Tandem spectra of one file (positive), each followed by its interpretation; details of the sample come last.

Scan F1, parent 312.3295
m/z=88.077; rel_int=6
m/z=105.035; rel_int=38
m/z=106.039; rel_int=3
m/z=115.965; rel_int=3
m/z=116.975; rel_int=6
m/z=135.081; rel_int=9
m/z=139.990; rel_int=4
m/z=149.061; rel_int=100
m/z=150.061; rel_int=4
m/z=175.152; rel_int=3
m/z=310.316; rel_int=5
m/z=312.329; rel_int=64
Ion formula C20H42NO+; adduct and structure open. A better scan would help confirm this. tR 535 s.

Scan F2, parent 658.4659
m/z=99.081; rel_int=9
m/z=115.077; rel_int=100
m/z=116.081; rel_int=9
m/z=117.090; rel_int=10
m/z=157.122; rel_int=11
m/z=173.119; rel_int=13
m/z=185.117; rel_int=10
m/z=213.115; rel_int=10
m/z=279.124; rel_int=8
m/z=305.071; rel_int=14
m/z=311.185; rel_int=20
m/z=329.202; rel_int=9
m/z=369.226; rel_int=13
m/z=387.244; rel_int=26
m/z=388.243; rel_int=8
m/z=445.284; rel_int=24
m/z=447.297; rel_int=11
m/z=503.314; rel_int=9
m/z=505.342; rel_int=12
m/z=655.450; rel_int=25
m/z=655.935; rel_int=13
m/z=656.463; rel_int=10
Candidate ion formulas, none certain: C39H64NO7+ (88% of fragment height). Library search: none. tR 536 s.

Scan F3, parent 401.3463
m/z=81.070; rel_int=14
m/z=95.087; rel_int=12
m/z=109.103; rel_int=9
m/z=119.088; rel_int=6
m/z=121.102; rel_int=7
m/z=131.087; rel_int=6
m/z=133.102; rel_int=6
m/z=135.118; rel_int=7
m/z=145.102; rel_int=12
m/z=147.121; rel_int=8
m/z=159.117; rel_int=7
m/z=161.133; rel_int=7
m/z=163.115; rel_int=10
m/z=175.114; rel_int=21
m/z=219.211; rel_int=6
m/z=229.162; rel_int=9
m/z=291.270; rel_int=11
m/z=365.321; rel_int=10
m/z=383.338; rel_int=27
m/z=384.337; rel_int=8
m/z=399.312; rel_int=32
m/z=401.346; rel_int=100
Likely formula C27H44O2 ([M+H]+, ion C27H45O2+). A better scan would help confirm this. Confidence 0.88. tR 537 s.
Ranked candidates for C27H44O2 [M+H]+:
- 7-Oxocholesterol, CC(C)CCCC(C)C1CCC2C3C(=O)C=C4CC(O)CCC4(C)C3CCC12C, p=0.34
- alfacalcidol, C=C1C(=CC=C2CCCC3(C)C2CCC3C(C)CCCC(C)C)CC(O)CC1O, p=0.06
- CC(C)CCCC(C)C1CC(O)C2C3CC=C4CC(=O)CCC4(C)C3CCC12C, p=0.06
- CC(C)CCCC(C)C1CCC2C3C(=O)C=C4CCCC(O)C4(C)C3CCC12C, p=0.05
- none of these, p=0.49
Peak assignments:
- 401.346 precursor
- 365.321 C27H41+ loss of 2 H2O
- 291.270 C20H35O+ loss of C7H10O
- 229.162 C16H21O+ loss of C11H24O
- 219.211 C16H27+ loss of C11H18O2
- 175.114 C12H15O+
- 161.133 C12H17+
- 159.117 C12H15+
- 145.102 C11H13+
- 135.118 C10H15+
- 133.102 C10H13+
- 131.087 C10H11+
- 121.102 C9H13+
- 119.088 C9H11+
- 109.103 C8H13+
- 95.087 C7H11+
- 81.070 C6H9+

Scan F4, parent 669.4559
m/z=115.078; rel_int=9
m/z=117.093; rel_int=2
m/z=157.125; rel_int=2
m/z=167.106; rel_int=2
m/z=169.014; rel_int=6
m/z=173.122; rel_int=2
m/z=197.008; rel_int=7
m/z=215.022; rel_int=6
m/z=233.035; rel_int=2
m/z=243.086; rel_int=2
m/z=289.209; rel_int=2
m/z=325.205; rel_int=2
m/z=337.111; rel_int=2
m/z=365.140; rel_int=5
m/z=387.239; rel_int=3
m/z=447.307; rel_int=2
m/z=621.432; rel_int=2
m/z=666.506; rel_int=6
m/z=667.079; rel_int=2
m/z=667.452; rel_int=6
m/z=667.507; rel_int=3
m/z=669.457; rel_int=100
Tentative composition C35H67NaO8P+. Another ion of the same compound would help confirm this. tR 537 s.

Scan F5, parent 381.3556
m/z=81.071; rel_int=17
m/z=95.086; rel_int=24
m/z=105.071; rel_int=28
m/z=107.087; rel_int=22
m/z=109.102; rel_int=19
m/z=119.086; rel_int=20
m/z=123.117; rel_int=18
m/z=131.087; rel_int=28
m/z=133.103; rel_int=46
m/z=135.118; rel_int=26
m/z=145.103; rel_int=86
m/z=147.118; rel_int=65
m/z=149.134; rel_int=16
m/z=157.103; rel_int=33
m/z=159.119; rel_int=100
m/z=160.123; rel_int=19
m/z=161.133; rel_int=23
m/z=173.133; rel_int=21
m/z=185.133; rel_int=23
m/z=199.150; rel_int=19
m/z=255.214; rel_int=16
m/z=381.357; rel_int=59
Likely formula C28H48O2 ([M+H-2H2O]+, ion C28H45+). Confidence 0.72. tR 540 s.
Peak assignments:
- 381.357 precursor
- 255.214 C19H27+ loss of C9H18
- 199.150 C15H19+ loss of C13H26
- 185.133 C14H17+ loss of C14H28
- 173.133 C13H17+
- 161.133 C12H17+
- 159.119 C12H15+
- 157.103 C12H13+
- 149.134 C11H17+
- 147.118 C11H15+
- 145.103 C11H13+
- 135.118 C10H15+
- 133.103 C10H13+
- 131.087 C10H11+
- 123.117 C9H15+
- 119.086 C9H11+
- 109.102 C8H13+
- 107.087 C8H11+
- 105.071 C8H9+
- 95.086 C7H11+
- 81.071 C6H9+

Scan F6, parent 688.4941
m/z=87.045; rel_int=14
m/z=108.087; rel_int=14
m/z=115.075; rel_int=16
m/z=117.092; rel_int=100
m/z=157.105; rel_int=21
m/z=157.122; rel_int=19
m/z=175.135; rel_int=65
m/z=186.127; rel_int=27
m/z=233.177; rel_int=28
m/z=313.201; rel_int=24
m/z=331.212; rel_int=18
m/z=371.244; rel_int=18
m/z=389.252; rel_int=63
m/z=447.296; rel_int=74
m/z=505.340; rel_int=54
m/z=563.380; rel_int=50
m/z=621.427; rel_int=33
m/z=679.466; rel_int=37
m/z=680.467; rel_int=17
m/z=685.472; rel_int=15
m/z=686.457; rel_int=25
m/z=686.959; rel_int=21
Tentative composition C37H70NO10+. tR 540 s.
Peak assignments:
- 563.380 C29H55O10+ loss of C8H15N
- 505.340 C26H49O9+ loss of C11H21NO
- 447.296 C23H43O8+
- 389.252 C20H37O7+
- 371.244 C20H35O6+
- 331.212 C17H31O6+
- 313.201 C17H29O5+
- 233.177 C12H25O4+
- 175.135 C9H19O3+
- 157.122 C9H17O2+
- 117.092 C6H13O2+
- 115.075 C6H11O2+
- 87.045 C4H7O2+

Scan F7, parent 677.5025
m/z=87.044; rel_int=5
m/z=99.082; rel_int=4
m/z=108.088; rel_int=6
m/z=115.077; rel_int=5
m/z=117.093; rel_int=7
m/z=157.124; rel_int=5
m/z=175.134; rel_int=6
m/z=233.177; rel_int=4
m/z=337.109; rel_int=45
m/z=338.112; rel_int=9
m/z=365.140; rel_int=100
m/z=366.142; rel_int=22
Tentative composition C37H70N2NaO7+. A better scan would help confirm this. tR 543 s.

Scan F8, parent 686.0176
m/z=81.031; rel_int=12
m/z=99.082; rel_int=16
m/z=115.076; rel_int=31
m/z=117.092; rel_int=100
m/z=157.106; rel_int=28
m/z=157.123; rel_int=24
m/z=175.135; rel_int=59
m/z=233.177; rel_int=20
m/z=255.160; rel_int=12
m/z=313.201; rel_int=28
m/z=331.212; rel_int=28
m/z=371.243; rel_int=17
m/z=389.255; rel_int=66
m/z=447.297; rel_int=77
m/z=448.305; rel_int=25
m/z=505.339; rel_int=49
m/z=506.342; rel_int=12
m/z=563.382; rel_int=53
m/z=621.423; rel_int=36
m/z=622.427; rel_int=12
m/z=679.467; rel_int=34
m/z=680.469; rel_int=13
No formula scored well. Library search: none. tR 543 s.

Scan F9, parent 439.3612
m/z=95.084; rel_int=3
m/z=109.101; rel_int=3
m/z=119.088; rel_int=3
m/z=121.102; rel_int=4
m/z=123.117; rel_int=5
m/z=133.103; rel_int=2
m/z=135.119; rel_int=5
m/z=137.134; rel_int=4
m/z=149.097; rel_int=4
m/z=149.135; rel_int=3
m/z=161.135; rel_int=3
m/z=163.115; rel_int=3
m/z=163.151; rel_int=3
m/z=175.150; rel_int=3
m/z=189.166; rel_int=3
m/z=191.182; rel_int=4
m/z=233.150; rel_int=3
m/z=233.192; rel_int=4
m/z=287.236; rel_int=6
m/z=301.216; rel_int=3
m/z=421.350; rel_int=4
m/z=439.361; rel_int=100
Tentative composition C30H47O2+. Confidence 0.84. tR 548 s.
Peak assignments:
- 439.361 precursor
- 421.350 C30H45O+ loss of H2O
- 301.216 C20H29O2+ loss of C10H18
- 287.236 C20H31O+ loss of C10H16O
- 233.192 C16H25O+
- 191.182 C14H23+
- 189.166 C14H21+
- 175.150 C13H19+
- 163.151 C12H19+
- 161.135 C12H17+
- 149.135 C11H17+
- 149.097 C10H13O+
- 137.134 C10H17+
- 135.119 C10H15+
- 133.103 C10H13+
- 123.117 C9H15+
- 121.102 C9H13+
- 119.088 C9H11+
- 109.101 C8H13+

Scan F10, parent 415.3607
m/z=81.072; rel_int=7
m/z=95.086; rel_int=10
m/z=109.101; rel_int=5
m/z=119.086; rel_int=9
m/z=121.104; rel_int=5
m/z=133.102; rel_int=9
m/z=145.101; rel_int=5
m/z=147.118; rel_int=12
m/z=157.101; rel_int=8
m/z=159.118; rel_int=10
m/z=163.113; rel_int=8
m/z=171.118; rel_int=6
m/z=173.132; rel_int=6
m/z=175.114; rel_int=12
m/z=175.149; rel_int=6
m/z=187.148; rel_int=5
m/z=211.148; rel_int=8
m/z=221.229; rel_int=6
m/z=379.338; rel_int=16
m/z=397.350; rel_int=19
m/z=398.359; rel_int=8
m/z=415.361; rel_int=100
Likely formula C28H46O2 ([M+H]+, ion C28H47O2+). Confidence 0.88. tR 551 s.
Ranked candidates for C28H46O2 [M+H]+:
- CC(C)C(C)CCC(C)C1CCC2C3C(C=O)=C4CC(O)CCC4(C)C3CCC12C, p=0.14
- 7-Ketocampesterol, CC(C)C(C)CCC(C)C1CCC2C3C(=O)C=C4CC(O)CCC4(C)C3CCC12C, p=0.08
- CC(CCCC(C)(C)C)C1CCC2C3C(=O)C=C4CC(O)CCC4(C)C3CCC12C, p=0.05
- CCC(CCCC1CCC2C3C(=O)C=C4CC(O)CCC4(C)C3CCC12C)C(C)C, p=0.05
- none of these, p=0.68
Peak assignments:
- 415.361 precursor
- 397.350 C28H45O+ loss of H2O
- 379.338 C28H43+ loss of 2 H2O
- 221.229 C16H29+ loss of C12H18O2
- 211.148 C16H19+
- 187.148 C14H19+
- 175.149 C13H19+
- 175.114 C12H15O+
- 173.132 C13H17+
- 171.118 C13H15+
- 163.113 C11H15O+
- 159.118 C12H15+
- 157.101 C12H13+
- 147.118 C11H15+
- 145.101 C11H13+
- 133.102 C10H13+
- 119.086 C9H11+
- 109.101 C8H13+
- 95.086 C7H11+
- 81.072 C6H9+

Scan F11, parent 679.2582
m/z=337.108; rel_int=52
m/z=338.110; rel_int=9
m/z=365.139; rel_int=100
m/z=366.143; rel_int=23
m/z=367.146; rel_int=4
Candidate ion formulas, none certain: C33H43O15+ (85% of fragment height). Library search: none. tR 552 s.

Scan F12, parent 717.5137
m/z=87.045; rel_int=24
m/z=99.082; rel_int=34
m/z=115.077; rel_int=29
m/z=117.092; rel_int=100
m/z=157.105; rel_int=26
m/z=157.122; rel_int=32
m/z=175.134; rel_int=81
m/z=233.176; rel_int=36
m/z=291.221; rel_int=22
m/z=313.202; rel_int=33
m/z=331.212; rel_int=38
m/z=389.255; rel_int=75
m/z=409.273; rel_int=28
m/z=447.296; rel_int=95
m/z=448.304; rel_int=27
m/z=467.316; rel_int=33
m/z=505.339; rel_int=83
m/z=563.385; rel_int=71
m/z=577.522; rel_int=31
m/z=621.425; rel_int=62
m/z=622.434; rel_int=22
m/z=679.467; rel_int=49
Small ions: 87.045 C4H7O2+. No formula scored well. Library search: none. tR 552 s.

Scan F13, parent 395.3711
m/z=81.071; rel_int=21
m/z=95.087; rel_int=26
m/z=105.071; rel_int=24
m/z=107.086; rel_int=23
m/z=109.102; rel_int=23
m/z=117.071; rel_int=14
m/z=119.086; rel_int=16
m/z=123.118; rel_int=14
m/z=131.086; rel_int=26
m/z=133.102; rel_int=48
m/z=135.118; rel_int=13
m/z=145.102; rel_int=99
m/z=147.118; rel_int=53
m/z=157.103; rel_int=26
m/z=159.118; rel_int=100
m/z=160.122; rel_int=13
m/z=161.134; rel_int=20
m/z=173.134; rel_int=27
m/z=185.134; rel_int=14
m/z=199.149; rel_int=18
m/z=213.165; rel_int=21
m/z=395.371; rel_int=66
Likely formula C29H50O2 ([M+H-2H2O]+, ion C29H47+). Likely class: Steroids and steroid derivatives. Confidence 0.90. tR 556 s.
Peak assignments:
- 395.371 precursor
- 213.165 C16H21+ loss of C13H26
- 199.149 C15H19+ loss of C14H28
- 185.134 C14H17+
- 173.134 C13H17+
- 161.134 C12H17+
- 159.118 C12H15+
- 157.103 C12H13+
- 147.118 C11H15+
- 145.102 C11H13+
- 135.118 C10H15+
- 133.102 C10H13+
- 131.086 C10H11+
- 123.118 C9H15+
- 119.086 C9H11+
- 117.071 C9H9+
- 109.102 C8H13+
- 107.086 C8H11+
- 105.071 C8H9+
- 95.087 C7H11+
- 81.071 C6H9+

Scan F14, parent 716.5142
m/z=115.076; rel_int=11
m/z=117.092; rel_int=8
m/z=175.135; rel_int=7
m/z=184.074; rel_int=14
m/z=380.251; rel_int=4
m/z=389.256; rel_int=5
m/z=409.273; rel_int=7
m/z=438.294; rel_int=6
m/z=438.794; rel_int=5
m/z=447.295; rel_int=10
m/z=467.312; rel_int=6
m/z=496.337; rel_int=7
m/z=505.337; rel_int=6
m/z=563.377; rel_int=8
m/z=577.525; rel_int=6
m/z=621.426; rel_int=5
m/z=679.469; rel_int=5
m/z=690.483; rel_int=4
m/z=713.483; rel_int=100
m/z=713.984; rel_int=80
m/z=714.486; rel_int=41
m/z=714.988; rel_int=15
Tentative composition C39H75NO8P+. A better scan would help confirm this. Some main peaks are unassigned, so the spectrum may be mixed. tR 562 s.

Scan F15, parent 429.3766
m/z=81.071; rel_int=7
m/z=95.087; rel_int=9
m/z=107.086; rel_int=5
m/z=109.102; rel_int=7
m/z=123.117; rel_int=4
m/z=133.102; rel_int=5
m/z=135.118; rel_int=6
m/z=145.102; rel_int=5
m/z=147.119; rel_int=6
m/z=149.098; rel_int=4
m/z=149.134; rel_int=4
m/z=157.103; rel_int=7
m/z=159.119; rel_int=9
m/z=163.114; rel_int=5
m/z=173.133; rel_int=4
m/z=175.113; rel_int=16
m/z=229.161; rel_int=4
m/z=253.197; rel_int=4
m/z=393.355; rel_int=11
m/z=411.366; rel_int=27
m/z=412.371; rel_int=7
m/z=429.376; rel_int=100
[M+H]+ of C29H48O2; a weak lead is CCC(CCC(C)C1CCC2C3C(=O)C=C4CC(O)CCC4(C)C3CCC12C)C(C)C or something close to it. Likely class: Steroids and steroid derivatives. Confidence 0.51. tR 566 s.
Ranked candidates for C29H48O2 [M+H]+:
- CCC(CCC(C)C1CCC2C3C(=O)C=C4CC(O)CCC4(C)C3CCC12C)C(C)C, p=0.35
- CCC(CCC(C)C1CCC2C3C(C=O)=C4CC(O)CCC4(C)C3CCC12C)C(C)C, p=0.07
- Stigmastane-3,6-dione, CCC(CCC(C)C1CCC2C3CC(=O)C4CC(=O)CCC4(C)C3CCC12C)C(C)C, p=0.05
- none of these, p=0.53
Peak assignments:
- 429.376 precursor
- 411.366 C29H47O+ loss of H2O
- 393.355 C29H45+ loss of 2 H2O
- 229.161 C16H21O+
- 175.113 C12H15O+
- 173.133 C13H17+
- 163.114 C11H15O+
- 159.119 C12H15+
- 157.103 C12H13+
- 149.134 C11H17+
- 149.098 C10H13O+
- 147.119 C11H15+
- 145.102 C11H13+
- 135.118 C10H15+
- 133.102 C10H13+
- 123.117 C9H15+
- 109.102 C8H13+
- 107.086 C8H11+
- 95.087 C7H11+
- 81.071 C6H9+

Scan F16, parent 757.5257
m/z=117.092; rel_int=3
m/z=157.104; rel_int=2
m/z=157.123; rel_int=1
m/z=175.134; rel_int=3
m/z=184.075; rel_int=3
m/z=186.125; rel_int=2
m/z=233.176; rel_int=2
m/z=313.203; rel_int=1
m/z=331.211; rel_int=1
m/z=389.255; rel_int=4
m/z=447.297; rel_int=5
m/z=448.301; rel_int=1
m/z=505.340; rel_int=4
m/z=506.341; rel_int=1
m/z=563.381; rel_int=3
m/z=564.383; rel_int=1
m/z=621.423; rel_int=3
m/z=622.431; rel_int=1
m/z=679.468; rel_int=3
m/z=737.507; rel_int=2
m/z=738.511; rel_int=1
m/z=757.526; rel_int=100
Tentative composition C42H75N2NaO6P+. Another ion of the same compound would help confirm this. Confidence 0.86. tR 566 s.
Peak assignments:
- 757.526 precursor
- 186.125 C11H17NNa+
- 175.134 C9H19O3+
- 157.123 C9H17O2+
- 117.092 C6H13O2+

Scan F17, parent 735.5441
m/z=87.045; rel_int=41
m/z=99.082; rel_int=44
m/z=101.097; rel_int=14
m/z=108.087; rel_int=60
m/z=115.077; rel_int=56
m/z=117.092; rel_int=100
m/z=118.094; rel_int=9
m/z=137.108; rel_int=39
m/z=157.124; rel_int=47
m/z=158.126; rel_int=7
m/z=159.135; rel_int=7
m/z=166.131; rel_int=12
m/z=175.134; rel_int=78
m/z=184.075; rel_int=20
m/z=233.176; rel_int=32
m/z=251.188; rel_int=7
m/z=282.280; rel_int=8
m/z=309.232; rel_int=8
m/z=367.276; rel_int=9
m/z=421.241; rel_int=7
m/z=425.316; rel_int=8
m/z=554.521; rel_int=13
Tentative composition C42H76N2O6P+. A better scan would help confirm this. Confidence 0.84. tR 568 s.
Peak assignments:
- 282.280 C18H36NO+
- 175.134 C9H19O3+
- 157.124 C9H17O2+
- 117.092 C6H13O2+
- 115.077 C6H11O2+
- 101.097 C6H13O+
- 99.082 C6H11O+
- 87.045 C4H7O2+

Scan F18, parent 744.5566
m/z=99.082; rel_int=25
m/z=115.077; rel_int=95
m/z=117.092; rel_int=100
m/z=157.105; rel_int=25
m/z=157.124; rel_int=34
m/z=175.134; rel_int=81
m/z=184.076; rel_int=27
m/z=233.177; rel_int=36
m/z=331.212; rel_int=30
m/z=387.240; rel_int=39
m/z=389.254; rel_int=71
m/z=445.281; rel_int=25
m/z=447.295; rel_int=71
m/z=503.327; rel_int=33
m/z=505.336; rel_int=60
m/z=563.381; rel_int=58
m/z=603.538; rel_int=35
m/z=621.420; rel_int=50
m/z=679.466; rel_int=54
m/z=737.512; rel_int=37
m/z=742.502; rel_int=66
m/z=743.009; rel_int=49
Tentative composition C41H79NO8P+. A better scan would help confirm this. tR 570 s.

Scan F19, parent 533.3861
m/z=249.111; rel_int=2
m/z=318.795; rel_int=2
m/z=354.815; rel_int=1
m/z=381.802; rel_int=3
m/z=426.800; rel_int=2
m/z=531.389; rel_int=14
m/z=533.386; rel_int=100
Tentative composition C30H54NaO6+. Another ion of the same compound would help confirm this. tR 571 s.

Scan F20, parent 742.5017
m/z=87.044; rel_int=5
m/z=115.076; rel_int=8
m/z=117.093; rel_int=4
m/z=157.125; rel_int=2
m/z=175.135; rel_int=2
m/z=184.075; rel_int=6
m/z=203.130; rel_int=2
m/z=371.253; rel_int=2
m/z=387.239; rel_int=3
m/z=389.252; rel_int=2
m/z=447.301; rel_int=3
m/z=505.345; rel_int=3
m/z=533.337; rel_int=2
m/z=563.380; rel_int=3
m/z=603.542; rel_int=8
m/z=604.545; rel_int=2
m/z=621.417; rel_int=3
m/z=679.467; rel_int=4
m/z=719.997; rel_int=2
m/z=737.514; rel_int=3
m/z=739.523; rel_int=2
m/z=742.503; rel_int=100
Small ions: 87.044 C4H7O2+. Candidate ion formulas, none certain: C40H73NO9P+ (83% of fragment height). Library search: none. tR 573 s.

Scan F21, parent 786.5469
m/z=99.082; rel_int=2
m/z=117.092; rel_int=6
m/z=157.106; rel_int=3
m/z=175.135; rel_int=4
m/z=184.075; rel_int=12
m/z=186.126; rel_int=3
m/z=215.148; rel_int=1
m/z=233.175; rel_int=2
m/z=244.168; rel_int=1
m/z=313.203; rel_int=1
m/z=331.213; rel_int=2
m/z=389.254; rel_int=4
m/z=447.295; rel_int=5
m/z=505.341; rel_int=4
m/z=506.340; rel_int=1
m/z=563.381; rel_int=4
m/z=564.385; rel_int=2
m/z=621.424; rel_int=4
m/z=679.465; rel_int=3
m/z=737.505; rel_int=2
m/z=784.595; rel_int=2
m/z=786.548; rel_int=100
Tentative composition C44H78NNaO7P+. Another ion of the same compound would help confirm this. Confidence 0.67. tR 575 s.
Peak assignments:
- 786.548 precursor
- 621.424 C34H63NaO6P+ loss of C10H15NO
- 233.175 C12H25O4+
- 186.126 C11H17NNa+
- 175.135 C9H19O3+
- 117.092 C6H13O2+
- 99.082 C6H11O+

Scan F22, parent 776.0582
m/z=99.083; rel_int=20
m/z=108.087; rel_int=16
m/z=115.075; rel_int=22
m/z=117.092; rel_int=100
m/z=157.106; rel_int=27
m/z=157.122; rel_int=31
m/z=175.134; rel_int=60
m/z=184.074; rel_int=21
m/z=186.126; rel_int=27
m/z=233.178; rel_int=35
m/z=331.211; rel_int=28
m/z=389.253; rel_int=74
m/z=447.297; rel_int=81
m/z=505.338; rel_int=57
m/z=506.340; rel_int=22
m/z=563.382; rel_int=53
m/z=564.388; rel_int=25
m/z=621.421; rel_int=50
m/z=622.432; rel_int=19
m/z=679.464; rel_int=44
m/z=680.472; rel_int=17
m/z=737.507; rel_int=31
Small ions: 99.083 C6H11O+. No formula scored well. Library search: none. tR 576 s.

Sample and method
Species: Homo sapiens
Mass spectrometer: maXis
Preparation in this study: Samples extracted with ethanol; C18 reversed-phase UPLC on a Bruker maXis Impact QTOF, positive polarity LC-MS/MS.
This injection: method: C18 RP-UPLC maXis Impact positive mode; material: oral cavity swab; clinical group: healthy late preterm infant
Keywords: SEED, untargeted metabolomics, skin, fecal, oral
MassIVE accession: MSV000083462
